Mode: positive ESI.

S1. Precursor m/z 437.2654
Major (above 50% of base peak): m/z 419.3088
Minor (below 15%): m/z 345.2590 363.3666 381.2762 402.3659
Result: Best ion formula, uncertain: C21H42O7P+. Some main peaks are unassigned, so the spectrum may be mixed. RT = 63.9 min CE 35.

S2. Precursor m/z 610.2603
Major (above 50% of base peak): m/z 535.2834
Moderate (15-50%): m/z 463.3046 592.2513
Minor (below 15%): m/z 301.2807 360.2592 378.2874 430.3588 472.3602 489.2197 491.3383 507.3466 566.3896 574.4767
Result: Neutral losses: H2O to 592.2513. Ranked ion formulas (unconfirmed): C25H50NNaO8PS2+, score 0.13. RT = 64.3 min CE 35.

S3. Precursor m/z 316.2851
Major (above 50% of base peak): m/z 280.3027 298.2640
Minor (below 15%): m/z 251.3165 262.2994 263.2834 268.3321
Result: Best ion formula, uncertain: C18H38NO3+. This scan alone may not settle the call. Some main peaks are unassigned, so the spectrum may be mixed. RT = 64.3 min CE 35.

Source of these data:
Listed for the study as a whole: Petroselinum crispum, blank sample
MS platform: LTQ-FT (Thermo Fisher Scientific)
Run details: treatment: cultivation shelf grown, 34S labeled; tissue: root; organism: Petroselinum crispum
Study: LC-MS analysis of parsley
Accession: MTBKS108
